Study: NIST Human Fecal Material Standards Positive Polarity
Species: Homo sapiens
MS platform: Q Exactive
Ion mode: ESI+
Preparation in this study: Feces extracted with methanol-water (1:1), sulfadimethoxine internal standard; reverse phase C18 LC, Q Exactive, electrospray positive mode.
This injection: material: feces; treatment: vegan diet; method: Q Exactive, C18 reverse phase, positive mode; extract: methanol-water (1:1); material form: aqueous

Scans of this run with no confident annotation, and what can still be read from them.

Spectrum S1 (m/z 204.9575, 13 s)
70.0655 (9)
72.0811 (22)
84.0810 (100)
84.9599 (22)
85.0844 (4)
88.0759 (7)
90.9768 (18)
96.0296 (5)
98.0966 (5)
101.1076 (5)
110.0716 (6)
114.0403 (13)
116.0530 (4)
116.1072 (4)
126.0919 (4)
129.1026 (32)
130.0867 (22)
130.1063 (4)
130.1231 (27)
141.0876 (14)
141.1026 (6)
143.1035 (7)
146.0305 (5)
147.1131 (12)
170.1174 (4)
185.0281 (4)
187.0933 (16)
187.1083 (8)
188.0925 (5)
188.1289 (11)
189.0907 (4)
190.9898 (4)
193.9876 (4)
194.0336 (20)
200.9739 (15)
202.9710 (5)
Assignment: Likely inorganic or metal-containing ion. This scan alone may not settle the call.

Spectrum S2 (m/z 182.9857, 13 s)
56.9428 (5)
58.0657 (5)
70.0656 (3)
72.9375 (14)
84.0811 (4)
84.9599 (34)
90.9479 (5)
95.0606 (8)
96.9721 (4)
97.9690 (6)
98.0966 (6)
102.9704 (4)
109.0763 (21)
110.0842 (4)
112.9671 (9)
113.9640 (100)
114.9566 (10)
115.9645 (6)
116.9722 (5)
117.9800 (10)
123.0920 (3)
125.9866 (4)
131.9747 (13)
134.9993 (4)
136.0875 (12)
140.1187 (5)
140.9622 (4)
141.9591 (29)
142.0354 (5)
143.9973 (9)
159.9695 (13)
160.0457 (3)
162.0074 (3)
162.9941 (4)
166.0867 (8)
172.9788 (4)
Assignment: Likely inorganic or metal-containing ion.

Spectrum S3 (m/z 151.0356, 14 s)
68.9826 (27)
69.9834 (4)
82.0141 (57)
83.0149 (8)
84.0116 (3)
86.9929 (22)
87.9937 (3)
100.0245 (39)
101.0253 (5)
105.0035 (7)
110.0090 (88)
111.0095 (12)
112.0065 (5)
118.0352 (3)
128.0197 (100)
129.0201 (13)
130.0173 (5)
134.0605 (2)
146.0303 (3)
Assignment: Likely magnesium adduct ion: MgC5H7N2O2+.

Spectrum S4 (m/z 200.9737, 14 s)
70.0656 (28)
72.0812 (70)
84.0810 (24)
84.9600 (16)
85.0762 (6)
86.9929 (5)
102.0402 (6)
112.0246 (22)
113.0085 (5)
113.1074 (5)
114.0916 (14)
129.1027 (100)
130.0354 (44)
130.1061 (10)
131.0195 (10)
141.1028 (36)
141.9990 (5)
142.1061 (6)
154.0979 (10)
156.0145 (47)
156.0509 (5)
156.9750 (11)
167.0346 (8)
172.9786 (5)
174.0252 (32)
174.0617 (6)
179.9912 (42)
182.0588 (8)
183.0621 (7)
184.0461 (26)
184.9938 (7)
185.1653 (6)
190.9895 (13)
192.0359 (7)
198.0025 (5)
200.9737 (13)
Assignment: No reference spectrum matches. No confident formula.

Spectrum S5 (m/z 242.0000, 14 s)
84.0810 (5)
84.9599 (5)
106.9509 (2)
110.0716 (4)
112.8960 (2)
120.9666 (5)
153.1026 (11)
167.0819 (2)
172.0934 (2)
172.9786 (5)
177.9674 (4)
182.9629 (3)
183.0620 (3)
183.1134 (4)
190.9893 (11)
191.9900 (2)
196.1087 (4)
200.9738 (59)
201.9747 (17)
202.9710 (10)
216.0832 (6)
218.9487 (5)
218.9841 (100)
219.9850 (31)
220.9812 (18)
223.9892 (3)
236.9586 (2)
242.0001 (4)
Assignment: Likely inorganic or metal-containing ion.

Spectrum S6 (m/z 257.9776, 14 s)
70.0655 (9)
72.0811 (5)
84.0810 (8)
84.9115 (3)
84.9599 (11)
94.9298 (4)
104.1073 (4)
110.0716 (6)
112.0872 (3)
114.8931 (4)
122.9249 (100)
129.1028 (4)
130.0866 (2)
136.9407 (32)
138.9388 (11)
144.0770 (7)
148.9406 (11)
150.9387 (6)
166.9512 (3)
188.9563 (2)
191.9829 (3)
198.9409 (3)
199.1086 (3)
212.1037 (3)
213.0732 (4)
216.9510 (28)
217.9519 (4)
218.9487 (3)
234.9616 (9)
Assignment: Likely inorganic or metal-containing ion.

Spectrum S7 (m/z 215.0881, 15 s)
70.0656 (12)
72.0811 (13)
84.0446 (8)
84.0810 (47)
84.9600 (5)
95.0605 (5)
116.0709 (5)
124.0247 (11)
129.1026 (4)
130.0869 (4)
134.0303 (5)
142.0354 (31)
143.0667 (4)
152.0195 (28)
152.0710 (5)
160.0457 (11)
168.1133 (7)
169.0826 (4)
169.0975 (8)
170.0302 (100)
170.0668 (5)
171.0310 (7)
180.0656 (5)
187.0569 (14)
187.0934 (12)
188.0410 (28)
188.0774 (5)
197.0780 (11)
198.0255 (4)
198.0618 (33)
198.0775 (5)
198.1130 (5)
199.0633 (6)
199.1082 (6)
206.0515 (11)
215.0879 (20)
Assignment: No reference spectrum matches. No confident formula. Mass differences fit NH3 to 198.0618, CO to 187.0934, C2H4 to 187.0569, C2H7N to 170.0302.

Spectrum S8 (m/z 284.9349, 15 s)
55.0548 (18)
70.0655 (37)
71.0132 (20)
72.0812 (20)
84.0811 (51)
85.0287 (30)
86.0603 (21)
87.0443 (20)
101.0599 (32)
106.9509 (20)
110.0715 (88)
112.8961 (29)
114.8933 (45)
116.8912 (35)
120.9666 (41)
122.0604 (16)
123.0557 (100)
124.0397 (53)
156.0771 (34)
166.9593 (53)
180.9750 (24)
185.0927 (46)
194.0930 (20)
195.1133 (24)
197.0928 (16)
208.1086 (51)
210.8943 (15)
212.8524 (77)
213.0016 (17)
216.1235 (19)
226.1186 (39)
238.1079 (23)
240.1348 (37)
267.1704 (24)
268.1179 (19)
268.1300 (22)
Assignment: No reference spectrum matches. No confident formula. Low-mass fragments fit 84.0811 C5H10N+, 72.0812 C4H10N+, 71.0132 C3H3O2+, 70.0655 C4H8N+, 55.0548 C4H7+.

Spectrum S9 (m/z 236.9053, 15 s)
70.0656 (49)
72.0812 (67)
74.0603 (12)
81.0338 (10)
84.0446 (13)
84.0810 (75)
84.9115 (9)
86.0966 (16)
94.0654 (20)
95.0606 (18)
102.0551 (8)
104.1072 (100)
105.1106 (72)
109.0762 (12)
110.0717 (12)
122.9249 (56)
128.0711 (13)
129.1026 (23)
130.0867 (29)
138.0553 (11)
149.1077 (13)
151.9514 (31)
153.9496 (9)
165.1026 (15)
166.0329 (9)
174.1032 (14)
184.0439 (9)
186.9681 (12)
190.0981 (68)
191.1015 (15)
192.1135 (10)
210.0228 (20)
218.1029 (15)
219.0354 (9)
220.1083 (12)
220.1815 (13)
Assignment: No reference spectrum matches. No confident formula.

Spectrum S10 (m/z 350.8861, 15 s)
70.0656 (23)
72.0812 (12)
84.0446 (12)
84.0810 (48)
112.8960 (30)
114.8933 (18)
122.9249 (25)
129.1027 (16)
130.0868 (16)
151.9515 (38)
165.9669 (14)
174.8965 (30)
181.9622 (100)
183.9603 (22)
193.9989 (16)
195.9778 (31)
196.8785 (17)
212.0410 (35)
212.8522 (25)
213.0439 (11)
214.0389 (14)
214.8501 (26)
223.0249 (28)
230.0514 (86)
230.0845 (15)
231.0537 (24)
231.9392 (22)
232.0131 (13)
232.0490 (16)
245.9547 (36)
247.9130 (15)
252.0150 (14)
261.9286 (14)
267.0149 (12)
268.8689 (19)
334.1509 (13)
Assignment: Likely inorganic or metal-containing ion. This scan alone may not settle the call.

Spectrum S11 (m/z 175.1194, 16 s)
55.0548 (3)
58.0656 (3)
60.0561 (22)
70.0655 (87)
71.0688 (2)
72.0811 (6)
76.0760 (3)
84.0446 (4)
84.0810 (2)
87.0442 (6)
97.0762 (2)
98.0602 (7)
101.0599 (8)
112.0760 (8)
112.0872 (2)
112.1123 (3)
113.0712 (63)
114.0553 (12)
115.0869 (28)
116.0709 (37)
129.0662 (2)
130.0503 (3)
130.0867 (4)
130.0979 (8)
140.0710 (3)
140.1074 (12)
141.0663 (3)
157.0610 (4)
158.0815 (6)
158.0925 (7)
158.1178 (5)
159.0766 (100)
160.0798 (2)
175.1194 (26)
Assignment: Peaks explained: 116.0709 C5H10NO2+, 115.0869 C5H11N2O+, 113.0712 C5H9N2O+, 70.0655 C4H8N+. Likely Arginine, NC(N)=NCCCC(N)C(=O)O (C6H14N4O2, [M+H]+). Class: Carboxylic acids and derivatives.
Ranked candidates for C6H14N4O2 [M+H]+: Arginine, NC(N)=NCCCC(N)C(=O)O 0.89; other 0.11

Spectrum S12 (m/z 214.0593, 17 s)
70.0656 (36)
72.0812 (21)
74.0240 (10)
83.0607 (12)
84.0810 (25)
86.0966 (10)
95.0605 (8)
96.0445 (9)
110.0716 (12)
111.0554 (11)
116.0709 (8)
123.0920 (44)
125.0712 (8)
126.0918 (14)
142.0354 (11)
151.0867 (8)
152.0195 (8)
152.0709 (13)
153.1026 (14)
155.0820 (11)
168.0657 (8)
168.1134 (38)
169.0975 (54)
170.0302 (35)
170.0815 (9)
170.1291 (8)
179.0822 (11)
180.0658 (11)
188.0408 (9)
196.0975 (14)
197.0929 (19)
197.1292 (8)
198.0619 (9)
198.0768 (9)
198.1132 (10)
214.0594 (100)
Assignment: Best ion formula, uncertain: C6H13KN3O3+. This scan alone may not settle the call.

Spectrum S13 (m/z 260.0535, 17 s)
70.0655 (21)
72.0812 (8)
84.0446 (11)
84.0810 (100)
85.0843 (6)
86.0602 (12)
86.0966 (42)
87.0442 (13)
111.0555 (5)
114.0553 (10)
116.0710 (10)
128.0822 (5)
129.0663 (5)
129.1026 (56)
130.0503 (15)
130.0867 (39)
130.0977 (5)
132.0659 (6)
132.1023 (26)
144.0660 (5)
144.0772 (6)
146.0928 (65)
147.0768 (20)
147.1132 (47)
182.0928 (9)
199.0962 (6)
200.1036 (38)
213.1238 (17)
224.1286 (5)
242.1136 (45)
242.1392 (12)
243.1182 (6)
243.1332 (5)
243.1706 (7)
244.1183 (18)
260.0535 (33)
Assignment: Best ion formula, uncertain: C6H15NO8P+. This spectrum alone may not be enough to confirm it.

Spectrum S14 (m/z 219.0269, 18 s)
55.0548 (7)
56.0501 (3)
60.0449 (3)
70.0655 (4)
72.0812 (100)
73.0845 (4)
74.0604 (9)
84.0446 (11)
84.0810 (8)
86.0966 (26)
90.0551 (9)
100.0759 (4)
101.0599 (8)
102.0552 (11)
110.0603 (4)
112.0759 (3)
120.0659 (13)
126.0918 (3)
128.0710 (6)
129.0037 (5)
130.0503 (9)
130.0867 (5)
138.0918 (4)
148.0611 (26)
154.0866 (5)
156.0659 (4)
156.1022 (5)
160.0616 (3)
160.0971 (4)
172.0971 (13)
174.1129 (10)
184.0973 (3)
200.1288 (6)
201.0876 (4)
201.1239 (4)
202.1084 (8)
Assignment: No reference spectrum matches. No confident formula. Low-mass fragments fit 130.0503 C5H8NO3+, 102.0552 C4H8NO2+, 90.0551 C3H8NO2+, 84.0446 C4H6NO+, 74.0604 C3H8NO+.

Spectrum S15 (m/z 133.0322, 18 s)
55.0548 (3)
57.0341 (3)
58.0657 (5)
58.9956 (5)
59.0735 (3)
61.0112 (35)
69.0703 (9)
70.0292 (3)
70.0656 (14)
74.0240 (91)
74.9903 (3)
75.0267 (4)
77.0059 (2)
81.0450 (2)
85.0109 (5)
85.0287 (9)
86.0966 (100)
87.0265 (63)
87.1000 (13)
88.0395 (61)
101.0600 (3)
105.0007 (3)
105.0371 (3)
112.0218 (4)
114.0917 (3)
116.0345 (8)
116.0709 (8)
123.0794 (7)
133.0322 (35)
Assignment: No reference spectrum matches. No confident formula. Mass differences fit CH2O2 to 87.0265. Low-mass fragments fit 85.0287 C4H5O2+, 69.0703 C5H9+.

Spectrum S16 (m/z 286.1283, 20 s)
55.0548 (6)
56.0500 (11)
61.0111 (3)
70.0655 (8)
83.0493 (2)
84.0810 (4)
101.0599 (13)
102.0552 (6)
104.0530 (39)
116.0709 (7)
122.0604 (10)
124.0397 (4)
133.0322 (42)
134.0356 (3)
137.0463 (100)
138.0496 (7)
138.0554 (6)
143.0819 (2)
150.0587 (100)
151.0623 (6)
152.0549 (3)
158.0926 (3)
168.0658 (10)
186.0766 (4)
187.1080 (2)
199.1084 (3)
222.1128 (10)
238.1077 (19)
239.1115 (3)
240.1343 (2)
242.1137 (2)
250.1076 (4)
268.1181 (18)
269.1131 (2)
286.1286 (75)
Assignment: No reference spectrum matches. No confident formula. Mass differences fit H2O to 268.1181, CH2O2 + H2O to 222.1128. Low-mass fragments fit 168.0658 C8H10NO3+, 137.0463 C5H5N4O+, 122.0604 C7H8NO+, 101.0599 C5H9O2+, 56.0500 C3H6N+.
